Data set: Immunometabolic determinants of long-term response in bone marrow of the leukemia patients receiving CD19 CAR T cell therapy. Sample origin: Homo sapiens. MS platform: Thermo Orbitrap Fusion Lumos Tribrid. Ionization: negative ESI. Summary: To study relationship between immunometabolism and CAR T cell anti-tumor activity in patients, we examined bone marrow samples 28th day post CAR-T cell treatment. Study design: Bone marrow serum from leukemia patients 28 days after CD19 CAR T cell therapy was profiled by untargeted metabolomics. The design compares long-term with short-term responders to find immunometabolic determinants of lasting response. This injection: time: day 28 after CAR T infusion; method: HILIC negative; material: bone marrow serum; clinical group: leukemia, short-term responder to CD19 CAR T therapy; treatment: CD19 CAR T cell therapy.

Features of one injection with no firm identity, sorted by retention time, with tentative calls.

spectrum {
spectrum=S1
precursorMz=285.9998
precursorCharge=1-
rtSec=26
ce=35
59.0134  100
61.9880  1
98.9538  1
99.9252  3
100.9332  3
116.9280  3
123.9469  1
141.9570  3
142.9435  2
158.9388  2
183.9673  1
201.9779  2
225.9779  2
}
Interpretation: Low-mass fragments fit 59.0134 C2H3O2-. Ranked ion formulas (unconfirmed): C5H10N3O7P2-, score 0.14; C7H10Cl2N3O5-, score 0.11. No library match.

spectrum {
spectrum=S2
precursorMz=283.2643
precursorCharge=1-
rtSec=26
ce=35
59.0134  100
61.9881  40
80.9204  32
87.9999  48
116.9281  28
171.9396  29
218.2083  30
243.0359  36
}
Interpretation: The ion is C18H35O2-. Some main peaks are unassigned, so the spectrum may be mixed.

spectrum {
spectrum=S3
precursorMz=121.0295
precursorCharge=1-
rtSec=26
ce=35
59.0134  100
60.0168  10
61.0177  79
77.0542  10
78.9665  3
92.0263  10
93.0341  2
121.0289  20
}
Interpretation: C7H5O2-; most likely C7H6O2 as [M-H]-. No structure assigned.

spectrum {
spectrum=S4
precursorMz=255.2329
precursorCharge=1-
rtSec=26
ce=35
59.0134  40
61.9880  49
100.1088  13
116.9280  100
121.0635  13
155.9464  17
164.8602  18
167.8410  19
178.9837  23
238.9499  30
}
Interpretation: Best ion formula, uncertain: C16H31O2-. Some main peaks are unassigned, so the spectrum may be mixed.

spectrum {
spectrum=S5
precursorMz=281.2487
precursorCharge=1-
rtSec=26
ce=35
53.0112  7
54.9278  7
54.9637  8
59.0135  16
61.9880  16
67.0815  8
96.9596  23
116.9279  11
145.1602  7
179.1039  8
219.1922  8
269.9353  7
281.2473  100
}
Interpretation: Best ion formula, uncertain: C18H33O2-. This scan alone may not settle the call.

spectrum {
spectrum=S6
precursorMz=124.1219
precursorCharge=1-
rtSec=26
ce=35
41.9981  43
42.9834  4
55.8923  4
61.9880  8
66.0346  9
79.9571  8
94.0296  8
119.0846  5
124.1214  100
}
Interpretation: No formula scored well. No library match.

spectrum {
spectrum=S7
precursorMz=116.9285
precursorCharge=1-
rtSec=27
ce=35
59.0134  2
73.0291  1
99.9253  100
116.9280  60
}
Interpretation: Reads as inorganic or metal-containing ion. This scan alone may not settle the call. Confidence 0.78.

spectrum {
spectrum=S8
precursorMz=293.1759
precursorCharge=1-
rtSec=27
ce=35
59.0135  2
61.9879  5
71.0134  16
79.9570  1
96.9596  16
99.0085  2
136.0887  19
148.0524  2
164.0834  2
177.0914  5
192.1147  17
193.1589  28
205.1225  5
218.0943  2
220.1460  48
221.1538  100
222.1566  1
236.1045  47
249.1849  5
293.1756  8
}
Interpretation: [M-H]- of C17H26O4; probably CC(C)(C)C1=CC(O)(CCC(=O)O)C=C(C(C)(C)C)C1=O or a near isomer. Confidence 0.83.
Candidates for C17H26O4 [M-H]-, with the chance of each: CC(C)(C)C1=CC(O)(CCC(=O)O)C=C(C(C)(C)C)C1=O, p=48%; other, p=52%
Assigned peaks: m/z 293.1756 C17H25O4- (precursor); m/z 249.1849 C16H25O2- (loss of CO2); m/z 236.1045 C13H16O4-•; m/z 221.1538 C14H21O2- (loss of C3H4O2); m/z 220.1460 C14H20O2-•; m/z 205.1225 C13H17O2- (loss of C4H8O2); m/z 193.1589 C13H21O- (loss of C4H4O3); m/z 192.1147 C12H16O2-•; m/z 177.0914 C11H13O2- (loss of C6H12O2); m/z 136.0887 C9H12O-•; m/z 71.0134 C3H3O2-

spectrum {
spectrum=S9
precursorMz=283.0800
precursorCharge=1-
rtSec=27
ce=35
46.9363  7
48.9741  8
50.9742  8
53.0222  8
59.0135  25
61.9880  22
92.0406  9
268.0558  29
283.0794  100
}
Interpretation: Best ion formula, uncertain: C17H15O2S-. This scan alone may not settle the call. The spectrum may be mixed.

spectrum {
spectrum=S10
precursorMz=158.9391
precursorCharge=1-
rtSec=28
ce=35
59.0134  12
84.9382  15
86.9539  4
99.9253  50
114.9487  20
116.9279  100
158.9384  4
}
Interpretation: Reads as inorganic or metal-containing ion. Confidence 0.80.

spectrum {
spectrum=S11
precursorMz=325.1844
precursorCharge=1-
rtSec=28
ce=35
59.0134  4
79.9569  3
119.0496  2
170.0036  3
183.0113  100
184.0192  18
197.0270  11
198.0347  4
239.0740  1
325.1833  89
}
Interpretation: [M-H]- of C18H30O3S; a weak lead is 4-dodecan-6-ylbenzenesulfonic acid, CCCCCCC(CCCCC)c1ccc(S(=O)(=O)O)cc1 or something close to it. Confidence 0.52.
Candidates for C18H30O3S [M-H]-, with the chance of each: 4-dodecan-3-ylbenzenesulfonic acid, CCCCCCCCCC(CC)c1ccc(S(=O)(=O)O)cc1, p=30%; 4-dodecan-2-ylbenzenesulfonic acid, CCCCCCCCCCC(C)c1ccc(S(=O)(=O)O)cc1, p=9%; 4-dodecan-6-ylbenzenesulfonic acid, CCCCCCC(CCCCC)c1ccc(S(=O)(=O)O)cc1, p=3%; 4-(4,6,8-trimethylnonan-3-yl)benzenesulfonic acid, CCC(c1ccc(S(=O)(=O)O)cc1)C(C)CC(C)CC(C)C, p=3%; other, p=55%
Assigned peaks: m/z 325.1833 C18H29O3S- (precursor); m/z 197.0270 C9H9O3S- (loss of C9H20); m/z 184.0192 C8H8O3S-•; m/z 183.0113 C8H7O3S- (loss of C10H22)

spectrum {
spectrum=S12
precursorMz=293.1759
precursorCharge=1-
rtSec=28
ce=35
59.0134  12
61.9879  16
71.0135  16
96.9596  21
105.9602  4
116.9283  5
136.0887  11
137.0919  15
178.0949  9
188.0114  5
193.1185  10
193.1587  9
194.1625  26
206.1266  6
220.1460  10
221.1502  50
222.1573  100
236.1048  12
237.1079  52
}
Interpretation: Best ion formula, uncertain: C17H25O4-. Some main peaks are unassigned, so the spectrum may be mixed.

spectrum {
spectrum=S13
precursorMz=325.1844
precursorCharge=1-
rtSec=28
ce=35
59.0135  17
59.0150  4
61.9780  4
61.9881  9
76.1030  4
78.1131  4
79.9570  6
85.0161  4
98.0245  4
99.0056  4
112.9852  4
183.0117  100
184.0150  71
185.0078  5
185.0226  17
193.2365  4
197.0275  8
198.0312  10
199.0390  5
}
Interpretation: C18H29O3S-; most likely C18H30O3S as [M-H]-. No structure assigned. This scan alone may not settle the call. Confidence 0.92.
Candidates for C18H30O3S [M-H]-, with the chance of each: 4-dodecan-3-ylbenzenesulfonic acid, CCCCCCCCCC(CC)c1ccc(S(=O)(=O)O)cc1, p=7%; Dodecylbenzenesulfonic acid, CCCCCCCCCCCCc1ccc(S(=O)(=O)O)cc1, p=6%; 4-dodecan-2-ylbenzenesulfonic acid, CCCCCCCCCCC(C)c1ccc(S(=O)(=O)O)cc1, p=5%; other, p=82%
Assigned peaks: m/z 197.0275 C9H9O3S- (loss of C9H20); m/z 183.0117 C8H7O3S- (loss of C10H22); m/z 59.0135 C2H3O2-

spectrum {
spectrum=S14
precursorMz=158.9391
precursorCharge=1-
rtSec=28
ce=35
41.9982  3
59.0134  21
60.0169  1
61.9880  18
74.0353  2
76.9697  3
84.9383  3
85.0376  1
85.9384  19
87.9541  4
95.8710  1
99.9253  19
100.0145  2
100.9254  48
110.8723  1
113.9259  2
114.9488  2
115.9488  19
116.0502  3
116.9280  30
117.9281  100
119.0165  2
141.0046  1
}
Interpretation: Reads as inorganic or metal-containing ion. Confidence 0.80.

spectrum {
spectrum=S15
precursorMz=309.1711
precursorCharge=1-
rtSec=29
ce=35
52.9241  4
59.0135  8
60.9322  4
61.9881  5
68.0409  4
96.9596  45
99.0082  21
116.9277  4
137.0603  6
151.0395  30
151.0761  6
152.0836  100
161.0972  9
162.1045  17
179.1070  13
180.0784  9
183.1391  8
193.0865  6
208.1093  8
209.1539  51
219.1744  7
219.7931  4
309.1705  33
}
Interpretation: Best ion formula, uncertain: C17H25O5-. Confidence 0.83.
Assigned peaks: m/z 309.1705 C17H25O5- (precursor); m/z 219.1744 C15H23O- (loss of C2H2O4); m/z 209.1539 C13H21O2- (loss of C4H4O3); m/z 193.0865 C11H13O3- (loss of C6H12O2); m/z 183.1391 C11H19O2- (loss of C6H6O3); m/z 179.1070 C11H15O2- (loss of C6H10O3); m/z 162.1045 C11H14O-•; m/z 161.0972 C11H13O- (loss of C6H12O4); m/z 152.0836 C9H12O2-•; m/z 151.0761 C9H11O2- (loss of C8H14O3); m/z 151.0395 C8H7O3- (loss of C9H18O2); m/z 137.0603 C8H9O2- (loss of C9H16O3); m/z 99.0082 C4H3O3-; m/z 59.0135 C2H3O2-

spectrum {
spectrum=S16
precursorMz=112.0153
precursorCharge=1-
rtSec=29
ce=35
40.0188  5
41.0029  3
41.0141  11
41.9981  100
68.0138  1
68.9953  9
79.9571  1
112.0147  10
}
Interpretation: [M-H]- of C3H3N3O2; best candidate, uncertain: 2H-1,2,4-triazine-3,5-dione, O=c1cn[nH]c(=O)[nH]1. Likely class: Diazines. Confidence 0.69.
Candidates for C3H3N3O2 [M-H]-, with the chance of each: 2H-1,2,4-triazine-3,5-dione, O=c1cn[nH]c(=O)[nH]1, p=69%; 2-amino-1H-imidazole-4,5-dione, NC1=NC(=O)C(=O)N1, p=5%; other, p=26%
Assigned peaks: m/z 112.0147 C3H2N3O2- (precursor); m/z 41.9981 CNO- (loss of C2H2N2O); m/z 40.0188 C2H2N- (loss of CN2O2)
